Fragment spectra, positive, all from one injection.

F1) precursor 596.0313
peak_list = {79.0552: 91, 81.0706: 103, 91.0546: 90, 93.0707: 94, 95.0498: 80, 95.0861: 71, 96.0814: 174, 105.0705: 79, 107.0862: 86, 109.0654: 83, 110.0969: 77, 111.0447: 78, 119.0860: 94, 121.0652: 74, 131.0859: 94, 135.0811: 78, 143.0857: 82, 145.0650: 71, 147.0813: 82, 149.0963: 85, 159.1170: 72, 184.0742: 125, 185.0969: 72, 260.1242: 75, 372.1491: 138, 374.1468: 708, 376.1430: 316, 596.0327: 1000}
Low-mass fragments fit 159.1170 C12H15+, 149.0963 C10H13O+, 143.0857 C11H11+, 135.0811 C9H11O+, 131.0859 C10H11+, 121.0652 C8H9O+, 119.0860 C9H11+, 111.0447 C6H7O2+, 110.0969 C7H12N+, 109.0654 C7H9O+, 107.0862 C8H11+, 105.0705 C8H9+, 96.0814 C6H10N+, 95.0861 C7H11+, 95.0498 C6H7O+, 93.0707 C7H9+, 91.0546 C7H7+, 81.0706 C6H9+. Retention 543 s.

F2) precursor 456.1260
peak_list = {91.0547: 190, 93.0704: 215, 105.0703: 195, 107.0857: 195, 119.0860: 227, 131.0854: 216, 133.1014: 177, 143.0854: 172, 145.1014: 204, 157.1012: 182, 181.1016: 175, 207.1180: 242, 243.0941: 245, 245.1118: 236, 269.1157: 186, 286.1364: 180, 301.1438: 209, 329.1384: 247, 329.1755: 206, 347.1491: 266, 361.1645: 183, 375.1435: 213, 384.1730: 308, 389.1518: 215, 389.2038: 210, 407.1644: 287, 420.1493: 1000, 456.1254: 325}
Low-mass fragments fit 145.1014 C11H13+, 133.1014 C10H13+, 119.0860 C9H11+, 107.0857 C8H11+, 105.0703 C8H9+, 93.0704 C7H9+, 91.0547 C7H7+. Retention 545 s.

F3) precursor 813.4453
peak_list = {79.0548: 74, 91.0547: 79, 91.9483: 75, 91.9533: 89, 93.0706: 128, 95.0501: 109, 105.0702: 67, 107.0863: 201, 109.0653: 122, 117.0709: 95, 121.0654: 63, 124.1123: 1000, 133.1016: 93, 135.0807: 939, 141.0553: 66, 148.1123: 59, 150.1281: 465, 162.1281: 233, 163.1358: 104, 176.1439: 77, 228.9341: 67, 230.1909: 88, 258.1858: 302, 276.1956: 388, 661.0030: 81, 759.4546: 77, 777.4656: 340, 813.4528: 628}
Low-mass fragments fit 162.1281 C11H16N+, 150.1281 C10H16N+, 148.1123 C10H14N+, 141.0553 C7H9O3+, 135.0807 C9H11O+, 133.1016 C10H13+, 124.1123 C8H14N+, 121.0654 C8H9O+, 109.0653 C7H9O+, 107.0863 C8H11+, 105.0702 C8H9+, 93.0706 C7H9+, 91.0547 C7H7+, 79.0548 C6H7+. Retention 567 s.

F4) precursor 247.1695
peak_list = {95.0860: (114, "C7H11+"), 105.0705: (173, "C8H9+"), 107.0858: (148, "C8H11+"), 119.0859: (202, "C9H11+"), 124.0872: 1000, 131.0857: (256, "C10H11+"), 133.1013: (143, "C10H13+"), 135.0807: (111, "C9H11O+"), 145.0652: (125, "C10H9O+"), 145.1014: (530, "C11H13+"), 149.0965: (134, "C10H13O+ loss of C6H10O"), 159.0808: (183, "C11H11O+ loss of C5H12O"), 159.1169: (444, "C12H15+ loss of C4H8O2"), 173.0963: (433, "C12H13O+ loss of C4H10O"), 173.1324: (211, "C13H17+ loss of C3H6O2"), 187.0757: 182, 187.1119: (785, "C13H15O+ loss of C3H8O"), 187.1485: (187, "C14H19+ loss of C2H4O2"), 191.1062: 145, 201.1272: (217, "C14H17O+ loss of C2H6O"), 201.1641: (329, "C15H21+ loss of CH2O2"), 205.1225: (162, "C13H17O2+ loss of C3H6"), 215.1069: 562, 215.1434: (114, "C15H19O+ loss of CH4O"), 219.1398: 127, 229.1223: 232, 229.1579: 180, 247.1698: (825, "C16H23O2+ (precursor)")}
Composition C16H23O2+; not identified further. Retention 570 s.

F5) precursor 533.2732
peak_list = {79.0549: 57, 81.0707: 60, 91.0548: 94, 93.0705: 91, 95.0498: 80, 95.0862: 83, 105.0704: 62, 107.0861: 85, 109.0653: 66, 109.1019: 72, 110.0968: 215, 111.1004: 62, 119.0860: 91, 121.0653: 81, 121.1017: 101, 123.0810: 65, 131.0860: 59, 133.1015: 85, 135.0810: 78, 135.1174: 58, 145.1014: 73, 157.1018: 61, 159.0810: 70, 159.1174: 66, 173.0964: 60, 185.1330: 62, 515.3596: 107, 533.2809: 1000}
Low-mass fragments fit 159.1174 C12H15+, 157.1018 C12H13+, 145.1014 C11H13+, 135.1174 C10H15+, 135.0810 C9H11O+, 133.1015 C10H13+, 131.0860 C10H11+, 123.0810 C8H11O+, 121.1017 C9H13+, 121.0653 C8H9O+, 119.0860 C9H11+, 110.0968 C7H12N+, 109.1019 C8H13+, 109.0653 C7H9O+, 107.0861 C8H11+, 105.0704 C8H9+, 95.0862 C7H11+, 95.0498 C6H7O+, 93.0705 C7H9+, 91.0548 C7H7+, 81.0707 C6H9+, 79.0549 C6H7+. Retention 585 s.

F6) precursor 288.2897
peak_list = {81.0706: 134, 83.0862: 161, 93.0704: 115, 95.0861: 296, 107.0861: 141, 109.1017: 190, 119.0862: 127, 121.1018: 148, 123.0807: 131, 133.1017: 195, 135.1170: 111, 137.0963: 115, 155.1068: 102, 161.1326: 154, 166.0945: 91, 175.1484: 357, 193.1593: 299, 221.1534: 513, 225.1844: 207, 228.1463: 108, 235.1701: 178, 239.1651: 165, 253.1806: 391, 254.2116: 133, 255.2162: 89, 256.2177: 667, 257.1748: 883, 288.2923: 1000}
C17H38NO2+; most likely C17H34O2 as [M+NH4]+. No structure assigned. Some main peaks are unassigned, so the spectrum may be mixed. Retention 599 s.

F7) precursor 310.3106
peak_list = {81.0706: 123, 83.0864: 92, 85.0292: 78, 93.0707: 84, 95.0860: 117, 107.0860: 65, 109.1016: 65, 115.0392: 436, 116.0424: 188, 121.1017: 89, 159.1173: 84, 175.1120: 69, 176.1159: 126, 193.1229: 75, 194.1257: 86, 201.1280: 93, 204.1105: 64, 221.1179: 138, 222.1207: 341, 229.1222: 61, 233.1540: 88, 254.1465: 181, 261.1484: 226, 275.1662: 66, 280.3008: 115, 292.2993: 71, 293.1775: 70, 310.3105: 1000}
Tentative composition C20H40NO+. Some main peaks are unassigned, so the spectrum may be mixed. Retention 614 s.

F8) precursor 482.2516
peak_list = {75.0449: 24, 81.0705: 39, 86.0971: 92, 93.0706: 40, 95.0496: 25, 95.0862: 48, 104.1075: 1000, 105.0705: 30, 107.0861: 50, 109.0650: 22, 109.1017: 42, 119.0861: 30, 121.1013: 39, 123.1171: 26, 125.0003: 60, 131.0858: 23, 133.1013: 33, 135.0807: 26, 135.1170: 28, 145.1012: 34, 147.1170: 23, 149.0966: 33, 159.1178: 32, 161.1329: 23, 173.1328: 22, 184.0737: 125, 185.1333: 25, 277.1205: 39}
Ranked ion formulas (unconfirmed): C21H41NO9P+ 0.65; C26H37NNaO6+ 0.15. The first would be C21H40NO9P as [M+H]+. Assuming C21H41NO9P+: peaks explained: 184.0737 C5H15NO4P+, 125.0003 C2H6O4P+, 109.1017 C8H13+, 107.0861 C8H11+, 104.1075 C5H14NO+, 95.0862 C7H11+, 93.0706 C7H9+, 86.0971 C5H12N+. Retention 631 s.

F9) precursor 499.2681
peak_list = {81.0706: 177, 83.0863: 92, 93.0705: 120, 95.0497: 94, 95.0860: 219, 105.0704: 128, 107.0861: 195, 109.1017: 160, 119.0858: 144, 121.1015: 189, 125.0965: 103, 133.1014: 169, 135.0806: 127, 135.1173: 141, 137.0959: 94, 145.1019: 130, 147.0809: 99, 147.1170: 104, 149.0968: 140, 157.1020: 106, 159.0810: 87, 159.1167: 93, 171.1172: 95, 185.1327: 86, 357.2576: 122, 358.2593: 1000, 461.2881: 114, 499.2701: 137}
Low-mass fragments fit 171.1172 C13H15+, 157.1020 C12H13+, 149.0968 C10H13O+, 147.1170 C11H15+, 145.1019 C11H13+, 135.1173 C10H15+, 135.0806 C9H11O+, 133.1014 C10H13+, 125.0965 C8H13O+, 121.1015 C9H13+, 119.0858 C9H11+, 109.1017 C8H13+, 107.0861 C8H11+, 105.0704 C8H9+, 95.0860 C7H11+, 95.0497 C6H7O+, 93.0705 C7H9+, 83.0863 C6H11+, 81.0706 C6H9+. Retention 639 s.

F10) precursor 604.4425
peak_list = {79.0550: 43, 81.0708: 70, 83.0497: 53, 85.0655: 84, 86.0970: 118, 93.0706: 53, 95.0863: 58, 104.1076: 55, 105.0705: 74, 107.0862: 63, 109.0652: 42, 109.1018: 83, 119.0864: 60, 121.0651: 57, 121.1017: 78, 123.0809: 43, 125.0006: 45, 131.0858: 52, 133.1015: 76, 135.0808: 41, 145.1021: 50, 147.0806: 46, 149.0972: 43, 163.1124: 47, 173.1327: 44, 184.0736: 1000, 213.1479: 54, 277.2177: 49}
Low-mass fragments fit 133.1015 C10H13+, 131.0858 C10H11+, 121.1017 C9H13+, 121.0651 C8H9O+, 119.0864 C9H11+, 109.1018 C8H13+, 107.0862 C8H11+, 105.0705 C8H9+, 104.1076 C5H14NO+, 95.0863 C7H11+, 93.0706 C7H9+, 86.0970 C5H12N+, 85.0655 C5H9O+, 83.0497 C5H7O+. Retention 641 s.

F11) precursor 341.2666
peak_list = {81.0705: (126, "C6H9+"), 83.0862: (67, "C6H11+"), 91.0547: (82, "C7H7+"), 93.0705: (240, "C7H9+"), 95.0860: (176, "C7H11+"), 105.0704: (103, "C8H9+"), 107.0860: (195, "C8H11+"), 109.1019: (81, "C8H13+"), 111.0810: (93, "C7H11O+"), 119.0858: (95, "C9H11+"), 121.1015: (115, "C9H13+"), 123.0807: (70, "C8H11O+"), 123.1173: (54, "C9H15+"), 133.1016: (119, "C10H13+"), 137.0967: (64, "C9H13O+"), 143.0857: 104, 145.1019: 109, 147.1166: (69, "C11H15+"), 157.1013: 59, 159.1170: 83, 161.1330: (55, "C12H17+"), 171.1171: 57, 185.1331: 82, 201.1636: 57, 263.2381: (76, "C18H31O+ loss of H7NaO3"), 281.1908: 66, 291.2327: 472, 341.2658: (1000, "C18H38NaO4+ (precursor)")}
Composition C18H38NaO4+; not identified further. Class: Organooxygen compounds. Another ion of the same compound would help confirm this. Retention 654 s.

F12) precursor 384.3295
peak_list = {79.0550: (105, "C6H7+"), 81.0705: (820, "C6H9+"), 83.0862: (568, "C6H11+"), 93.0705: (218, "C7H9+"), 95.0861: (867, "C7H11+"), 97.1018: (391, "C7H13+"), 100.0762: (100, "C5H10NO+"), 105.0703: (109, "C8H9+"), 107.0859: (206, "C8H11+"), 109.1016: (627, "C8H13+"), 111.1173: (159, "C8H15+"), 114.0918: (166, "C6H12NO+"), 119.0859: (145, "C9H11+"), 121.1016: (300, "C9H13+"), 123.1171: (344, "C9H15+"), 133.1014: (232, "C10H13+"), 135.1169: (320, "C10H15+"), 147.1171: (166, "C11H15+"), 149.1327: (155, "C11H17+"), 161.1327: (125, "C12H17+"), 163.1489: (108, "C12H19+"), 173.1359: (105, "C10H21S+"), 175.1484: (103, "C13H19+"), 301.2891: (492, "C22H37+ loss of CH9NOS"), 319.2998: (1000, "C22H39O+ loss of CH7NS"), 336.3267: (484, "C22H42NO+ loss of CH4S"), 367.3030: 220, 384.3308: (331, "C23H46NOS+ (precursor)")}
C23H46NOS+; most likely C23H45NOS as [M+H]+. No structure assigned. Retention 715 s.

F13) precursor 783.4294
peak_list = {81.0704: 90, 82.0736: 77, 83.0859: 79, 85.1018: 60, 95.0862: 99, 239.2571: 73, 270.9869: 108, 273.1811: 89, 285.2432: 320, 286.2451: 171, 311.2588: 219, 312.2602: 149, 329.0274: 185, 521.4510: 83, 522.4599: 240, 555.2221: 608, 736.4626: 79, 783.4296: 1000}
Low-mass fragments fit 95.0862 C7H11+, 85.1018 C6H13+, 83.0859 C6H11+, 81.0704 C6H9+. Retention 784 s.

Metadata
Source given for the study: environmental samples
Mass spectrometer: Q Exactive
Material: seawater dissolved organic matter
Setting: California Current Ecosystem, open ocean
Extract: solid-phase extraction, PPL cartridge
Data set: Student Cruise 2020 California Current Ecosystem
